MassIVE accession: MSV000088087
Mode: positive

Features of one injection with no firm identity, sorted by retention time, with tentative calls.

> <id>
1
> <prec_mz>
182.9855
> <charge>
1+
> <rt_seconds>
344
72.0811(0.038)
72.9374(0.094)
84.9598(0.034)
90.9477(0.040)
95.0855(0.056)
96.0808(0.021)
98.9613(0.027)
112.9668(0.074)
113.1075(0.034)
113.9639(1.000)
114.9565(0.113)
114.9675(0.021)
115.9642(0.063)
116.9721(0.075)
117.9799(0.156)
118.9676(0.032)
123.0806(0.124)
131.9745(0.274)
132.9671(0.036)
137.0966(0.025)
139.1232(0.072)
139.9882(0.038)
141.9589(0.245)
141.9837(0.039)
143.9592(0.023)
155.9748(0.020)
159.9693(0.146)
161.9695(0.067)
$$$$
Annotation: Reads as inorganic or metal-containing ion. Confidence 0.80.

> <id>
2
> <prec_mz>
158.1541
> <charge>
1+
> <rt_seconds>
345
55.9349(0.091)
56.0499(0.061) [C3H6N+ loss of C6H14O]
57.0704(0.088) [C4H9+ loss of C5H11NO]
64.9778(0.066)
70.0655(0.148) [C4H8N+ loss of C5H12O]
72.0810(0.416) [C4H10N+ loss of C5H10O]
86.0965(0.136) [C5H12N+ loss of C4H8O]
90.9767(0.378)
91.8880(0.051)
95.0856(0.084) [C7H11+ loss of C2H9NO]
98.0600(0.054)
98.0965(0.348) [C6H12N+ loss of C3H8O]
99.0805(0.069) [C6H11O+ loss of C3H9N]
101.0598(0.045)
102.0915(0.303) [C5H12NO+ loss of C4H8]
106.9920(0.065)
112.0757(0.064)
112.1122(0.224) [C7H14N+ loss of C2H6O]
113.9639(0.081)
114.0917(0.180) [C6H12NO+ loss of C3H8]
115.1233(0.055)
116.0709(0.044)
125.0028(0.096)
128.9511(0.154)
131.9747(0.063)
135.9458(0.068)
141.1389(0.097)
158.1540(1.000) [C9H20NO+ (precursor)]
$$$$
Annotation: C9H20NO+; most likely C9H19NO as [M+H]+. No structure assigned. Confidence 0.85.
Structure candidates for C9H19NO [M+H]+, most likely first: 0.11 N-(2-methylpropyl)pentanamide, CCCCC(=O)NCC(C)C | 0.08 3-methyl-N-(2-methylpropyl)butanamide, CC(C)CNC(=O)CC(C)C | 0.04 N,N-dibutylformamide, CCCCN(C=O)CCCC | 0.77 not listed

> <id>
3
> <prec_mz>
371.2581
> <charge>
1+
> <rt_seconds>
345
67.0546(0.024) [C5H7+]
73.0471(0.046)
79.0545(0.019) [C6H7+]
81.0700(0.283) [C6H9+]
83.0857(0.017) [C6H11+]
91.0574(0.093)
93.0699(0.025) [C7H9+]
95.0856(0.051) [C7H11+]
97.1013(0.018) [C7H13+]
105.0701(0.017) [C8H9+]
107.0493(0.043) [C7H7O+]
107.0857(0.027) [C8H11+]
109.1013(0.024) [C8H13+]
121.1012(0.025) [C9H13+]
133.1016(0.020) [C10H13+]
135.1171(0.029) [C10H15+]
145.1016(0.020) [C11H13+]
147.1170(0.021) [C11H15+]
157.1014(0.036) [C12H13+]
159.1168(0.025) [C12H15+]
173.1328(0.016) [C13H17+ loss of C11H18O3]
175.1482(0.018) [C13H19+ loss of C11H16O3]
199.1490(0.018) [C15H19+ loss of C9H16O3]
217.1590(0.021) [C15H21O+ loss of C9H14O2]
235.1694(0.053) [C15H23O2+ loss of C9H12O]
285.0098(0.042)
355.0693(0.030)
371.2581(1.000) [C24H35O3+ (precursor)]
$$$$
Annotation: C24H35O3+; most likely C24H34O3 as [M+H]+. No structure assigned. Likely class: Steroids and steroid derivatives. Confidence 0.74.
Structure candidates for C24H34O3 [M+H]+, most likely first: 0.11 CC(CCC(=O)O)C1CCC2C3C(=O)C=C4C=CCCC4(C)C3CCC12C (in silico) | 0.10 CC12CCC(O)CC1=CC(=O)C1C2CCC2(C)C1CC(O)C2C1=CCCC1 | 0.06 CC(CCC(=O)O)C1CCC2C3=CC=C4CC(=O)CCC4(C)C3CCC21C | 0.73 not listed

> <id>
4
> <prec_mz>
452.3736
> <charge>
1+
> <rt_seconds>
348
59.0496(0.243) [C3H7O+]
81.0702(0.099) [C6H9+]
85.0286(0.079) [C4H5O2+]
89.0599(0.094)
95.0856(0.122) [C7H11+]
99.0442(0.077) [C5H7O2+]
101.0600(0.077) [C5H9O2+]
105.0700(0.138) [C8H9+]
107.0857(0.129) [C8H11+]
119.0860(0.078) [C9H11+]
135.1171(0.148) [C10H15+]
147.1176(0.064) [C11H15+]
149.1329(0.131) [C11H17+]
159.1173(0.076) [C12H15+]
175.1484(0.101) [C13H19+]
175.8793(0.064)
203.1797(0.070) [C15H23+]
215.1791(0.078) [C16H23+]
217.1948(0.094) [C16H25+]
219.1742(0.067) [C15H23O+]
250.8797(0.067)
341.7702(0.067)
357.2788(0.237) [C24H37O2+ loss of C3H13NO2]
366.2220(0.074)
399.3262(1.000) [C27H43O2+ loss of 2 H2O + NH3]
400.3295(0.340)
401.3321(0.091)
409.9394(0.070)
$$$$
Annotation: C27H50NO4+; most likely C27H46O4 as [M+NH4]+. No structure assigned. Likely class: Steroids and steroid derivatives. Confidence 0.80.
Structure candidates for C27H46O4 [M+NH4]+, most likely first: 0.08 3beta,7beta-Dihydroxy-5beta-cholestan-26-oic acid, CC(CCCC(C)C1CCC2C3C(O)CC4CC(O)CCC4(C)C3CCC12C)C(=O)O | 0.07 CC(CCC(=O)C(C)(C)O)C1CCC2C3CC(O)C4CC(O)CCC4(C)C3CCC12C | 0.06 CC(C)OC1CCC2(C)C(C1)CC(O)C1C2CCC2(C)C(C(C)CCC(=O)O)CCC12 | 0.04 CC(C)OC1CC2CC(O)CCC2(C)C2CCC3(C)C(C(C)CCC(=O)O)CCC3C12 | 0.04 CC(CCCCCC(=O)O)C1CCC2C3C(O)CC4CC(O)CCC4(C)C3CCC12C (in silico) | 0.71 not listed

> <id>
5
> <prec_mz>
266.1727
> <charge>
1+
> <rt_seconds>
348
51.9947(0.048) [C3O+•]
57.0703(0.229) [C4H9+]
58.0737(0.038)
67.0545(0.054) [C5H7+ loss of C8H18NNaO3]
69.0702(0.080) [C5H9+ loss of C8H16NNaO3]
71.0495(0.075) [C4H7O+ loss of C9H18NNaO2]
71.0856(0.046) [C5H11+ loss of C8H14NNaO3]
73.0287(0.070) [C3H5O2+ loss of C10H20NNaO]
81.0701(0.127) [C6H9+ loss of C7H16NNaO3]
83.0076(0.046)
83.0857(0.124) [C6H11+ loss of C7H14NNaO3]
90.9767(0.073)
91.8872(0.083)
91.8898(0.066)
93.0697(0.068) [C7H9+ loss of C6H16NNaO3]
93.8779(0.045)
95.0855(0.099) [C7H11+ loss of C6H14NNaO3]
98.9843(0.356)
105.9875(0.059)
109.1014(0.126) [C8H13+ loss of C5H12NNaO3]
127.1121(0.068) [C8H15O+ loss of C5H10NNaO2]
135.1169(0.056) [C10H15+ loss of C3H10NNaO3]
136.0624(0.073)
145.0651(0.096)
158.9642(0.060)
183.0918(0.070)
266.1729(1.000) [C13H25NNaO3+ (precursor)]
$$$$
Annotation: C13H25NNaO3+; most likely C13H25NO3 as [M+Na]+. No structure assigned. Likely class: Fatty Acyls. This ion alone may not settle the call. Confidence 0.90.

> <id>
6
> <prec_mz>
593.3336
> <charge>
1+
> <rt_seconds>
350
71.0658(0.047)
73.0291(0.050) [C3H5O2+]
91.8877(0.146)
142.9388(0.211)
160.0936(0.053)
164.9205(0.716)
167.7990(0.058)
180.1021(0.821) [C10H14NO2+]
181.1057(0.099)
214.7954(0.057)
301.1547(1.000) [C17H21N2O3+]
302.1572(0.256)
502.7052(0.065)
506.5954(0.055)
$$$$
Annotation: Tentative composition C33H45N4O6+. This ion alone may not settle the call. Confidence 0.70.

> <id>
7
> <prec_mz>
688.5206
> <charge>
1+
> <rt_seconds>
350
73.0649(0.029)
87.0441(0.119) [C4H7O2+]
89.0598(1.000) [C4H9O2+]
91.8871(0.045)
91.8898(0.053)
133.0863(0.594) [C6H13O3+]
141.8162(0.029)
160.8802(0.033)
166.8244(0.033)
172.8365(0.028)
177.0872(0.033)
177.1119(0.147) [C8H17O4+]
187.8434(0.030)
242.0013(0.032)
294.7917(0.033)
309.6872(0.039)
320.9764(0.037)
412.8746(0.036)
427.0259(0.043)
474.8715(0.038)
480.3182(0.036)
$$$$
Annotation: C34H74NO12+; most likely C34H70O12 as [M+NH4]+. No structure assigned. Confidence 0.84.
Structure candidates for C34H70O12 [M+NH4]+, most likely first: 0.36 CCCCCCCCCCCCOCCOCCOCCOCCOCCOCCOCCOCCOCCOCCOCCO | 0.04 CCCCCCCCCCC(C)OCCOCCOCCOCCOCCOCCOCCOCCOCCOCCOCCO (in silico) | 0.60 not listed

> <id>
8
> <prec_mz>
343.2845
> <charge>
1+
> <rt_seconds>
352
55.0548(0.116) [C4H7+]
67.0546(0.214) [C5H7+]
69.0702(0.242) [C5H9+]
71.0858(0.113) [C5H11+]
76.0396(1.000)
81.0700(0.591) [C6H9+]
83.0857(0.195) [C6H11+]
89.0599(0.109)
90.0550(0.105)
93.0699(0.146) [C7H9+]
95.0855(0.482) [C7H11+]
97.1013(0.183) [C7H13+]
105.0337(0.101) [C7H5O+]
107.0859(0.150) [C8H11+]
109.1013(0.373) [C8H13+]
121.1014(0.227) [C9H13+]
123.1170(0.132) [C9H15+]
135.1171(0.131) [C10H15+]
137.1329(0.130) [C10H17+]
147.1170(0.145) [C11H15+ loss of C9H24O4]
149.1328(0.140) [C11H17+ loss of C9H22O4]
163.0754(0.110)
163.1481(0.169) [C12H19+ loss of C8H20O4]
251.2371(0.150) [C17H31O+ loss of C3H8O3]
261.2209(0.101) [C18H29O+ loss of C2H10O3]
279.2318(0.281) [C18H31O2+ loss of C2H8O2]
280.2354(0.123)
326.2690(0.301)
$$$$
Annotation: Tentative composition C20H39O4+. Confidence 0.53.

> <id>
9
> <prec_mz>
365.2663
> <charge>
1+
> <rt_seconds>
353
57.0703(0.035) [C4H9+]
67.0546(0.023) [C5H7+]
69.0702(0.024) [C5H9+]
71.0858(0.028) [C5H11+]
80.9481(0.020)
81.0700(0.052) [C6H9+]
83.0858(0.022) [C6H11+]
89.0597(0.045)
90.9767(0.023)
91.8897(0.026)
95.0856(0.063) [C7H11+]
97.0648(0.023) [C6H9O+]
97.1011(0.021) [C7H13+]
107.0855(0.023) [C8H11+]
109.1013(0.061) [C8H13+]
119.0858(0.022) [C9H11+]
121.1015(0.026) [C9H13+]
123.0423(0.021) [C5H8NaO2+]
123.1170(0.045) [C9H15+]
133.1014(0.030) [C10H13+]
159.1172(0.029) [C12H15+]
209.1525(0.019)
281.6880(0.020)
303.2682(0.040)
321.2797(0.022)
331.2636(0.052)
349.2735(0.051)
365.2665(1.000) [C20H38NaO4+ (precursor)]
$$$$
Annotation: Tentative composition C20H38NaO4+. This scan alone may not settle the call. Confidence 0.72.

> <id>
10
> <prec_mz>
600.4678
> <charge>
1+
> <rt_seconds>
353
87.0442(0.090) [C4H7O2+]
89.0598(1.000) [C4H9O2+]
90.0632(0.036)
92.9731(0.024)
95.0857(0.022)
107.0705(0.025)
108.0176(0.024)
133.0862(0.686) [C6H13O3+]
148.1587(0.024)
156.9367(0.021)
166.2071(0.023)
177.1124(0.216) [C8H17O4+]
221.1389(0.040)
322.9101(0.025)
395.2807(0.022)
415.2531(0.095) [C18H39O10+ loss of C12H27N]
$$$$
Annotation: [M+NH4]+ of C30H62O10; probably Polidocanol, CCCCCCCCCCCCOCCOCCOCCOCCOCCOCCOCCOCCOCCO or a near isomer. Likely class: Organooxygen compounds. Confidence 0.85.
Structure candidates for C30H62O10 [M+NH4]+, most likely first: 0.85 Polidocanol, CCCCCCCCCCCCOCCOCCOCCOCCOCCOCCOCCOCCOCCO | 0.15 not listed

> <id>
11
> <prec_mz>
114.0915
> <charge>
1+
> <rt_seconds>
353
55.0547(0.037) [C4H7+ loss of C2H5NO]
56.0500(0.020) [C3H6N+ loss of C3H6O]
58.0656(0.048) [C3H8N+ loss of C3H4O]
60.0448(0.015) [C2H6NO+ loss of C4H6]
62.0242(0.020)
68.0498(0.027) [C4H6N+ loss of C2H6O]
69.0702(0.041) [C5H9+ loss of CH3NO]
70.0654(0.177) [C4H8N+ loss of C2H4O]
71.0294(0.291)
72.0281(0.037)
72.0446(0.014) [C3H6NO+ loss of C3H6]
72.0810(0.256) [C4H10N+ loss of C2H2O]
72.9374(0.013)
73.0762(0.014)
74.0967(0.014)
79.0544(0.055) [C6H7+ loss of H2O + NH3]
80.0345(0.062)
81.0333(0.014)
82.0139(0.015)
86.0601(0.022) [C4H8NO+ loss of C2H4]
86.0839(0.020)
90.0007(0.014)
96.0808(0.177) [C6H10N+ loss of H2O]
97.0649(0.044) [C6H9O+ loss of NH3]
97.0841(0.023)
98.0965(0.052)
100.0243(0.018)
114.0915(1.000) [C6H12NO+ (precursor)]
$$$$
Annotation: C6H12NO+; most likely C6H11NO as [M+H]+. No structure assigned. Confidence 0.73.

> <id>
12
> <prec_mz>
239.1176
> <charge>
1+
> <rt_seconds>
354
57.0704(0.085) [C4H9+ loss of C11H6N2O]
67.0545(0.062) [C5H7+ loss of C10H8N2O]
69.0702(0.095) [C5H9+ loss of C10H6N2O]
81.0701(0.118) [C6H9+ loss of C9H6N2O]
89.0598(0.124)
91.0544(0.053) [C7H7+ loss of C8H8N2O]
95.0855(0.071) [C7H11+ loss of C8H4N2O]
97.1011(0.044)
100.1122(0.063)
107.0855(0.082) [C8H11+ loss of C7H4N2O]
117.1261(0.043)
118.0655(0.070) [C8H8N+ loss of C7H7NO]
121.1013(0.075)
123.0807(0.122) [C8H11O+ loss of C7H4N2]
133.0861(0.098)
135.1172(0.054)
146.0602(0.206) [C9H8NO+ loss of C6H7N]
147.0634(0.054)
147.0682(0.282) [C9H9NO+•]
148.0717(0.050)
150.9280(0.045)
158.1533(0.049)
160.0758(0.093) [C10H10NO+ loss of C5H5N]
163.1479(0.046)
198.0923(0.052) [C13H12NO+ loss of C2H3N]
211.1235(0.056) [C14H15N2+ loss of CO]
224.0948(0.052) [C14H12N2O+•]
239.1179(1.000) [C15H15N2O+ (precursor)]
$$$$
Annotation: Tentative composition C15H15N2O+. This scan alone may not settle the call. Confidence 0.75.

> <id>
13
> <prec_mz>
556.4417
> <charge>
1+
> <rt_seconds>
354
57.0703(0.011)
59.0496(0.015)
73.0650(0.019)
87.0440(0.037)
89.0597(1.000) [C4H9O2+]
90.0631(0.037)
91.0754(0.011)
91.8883(0.011)
95.0857(0.011)
107.0702(0.014)
131.0704(0.012)
133.0862(0.641) [C6H13O3+]
134.0896(0.045)
161.1324(0.011)
177.1124(0.156) [C8H17O4+]
239.1486(0.016)
283.1758(0.016)
327.2011(0.015)
357.2782(0.040)
371.2278(0.169) [C16H35O9+ loss of C12H27N]
372.2308(0.033)
$$$$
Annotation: [M+NH4]+ of C28H58O9; probably Octaethylene glycol monododecyl ether, CCCCCCCCCCCCOCCOCCOCCOCCOCCOCCOCCOCCO or a near isomer. Likely class: Organooxygen compounds. Confidence 0.74.
Structure candidates for C28H58O9 [M+NH4]+, most likely first: 0.74 Octaethylene glycol monododecyl ether, CCCCCCCCCCCCOCCOCCOCCOCCOCCOCCOCCOCCO | 0.26 not listed

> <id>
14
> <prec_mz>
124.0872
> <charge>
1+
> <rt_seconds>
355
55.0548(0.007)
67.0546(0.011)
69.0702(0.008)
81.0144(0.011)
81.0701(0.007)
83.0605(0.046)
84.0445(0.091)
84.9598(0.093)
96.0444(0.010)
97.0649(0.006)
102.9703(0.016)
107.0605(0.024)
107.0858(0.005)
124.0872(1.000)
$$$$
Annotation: Tentative composition C6H10N3+.

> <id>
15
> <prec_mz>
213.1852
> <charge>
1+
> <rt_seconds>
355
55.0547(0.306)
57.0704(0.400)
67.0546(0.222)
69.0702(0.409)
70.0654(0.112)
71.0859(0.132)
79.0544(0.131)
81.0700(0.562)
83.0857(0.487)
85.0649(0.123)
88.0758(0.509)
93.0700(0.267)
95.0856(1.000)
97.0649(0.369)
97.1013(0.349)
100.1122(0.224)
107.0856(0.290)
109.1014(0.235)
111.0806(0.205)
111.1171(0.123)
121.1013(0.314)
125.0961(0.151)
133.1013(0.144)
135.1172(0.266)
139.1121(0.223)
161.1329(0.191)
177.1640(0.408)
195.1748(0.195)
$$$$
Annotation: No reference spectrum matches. No formula scored well. Precursor loses H2O to 195.1748, 2 H2O to 177.1640. Small ions: 139.1121 C9H15O+, 125.0961 C8H13O+, 111.1171 C8H15+, 111.0806 C7H11O+, 109.1014 C8H13+, 97.1013 C7H13+, 97.0649 C6H9O+, 95.0856 C7H11+, 85.0649 C5H9O+, 83.0857 C6H11+, 81.0700 C6H9+, 71.0859 C5H11+, 69.0702 C5H9+, 67.0546 C5H7+, 57.0704 C4H9+, 55.0547 C4H7+.
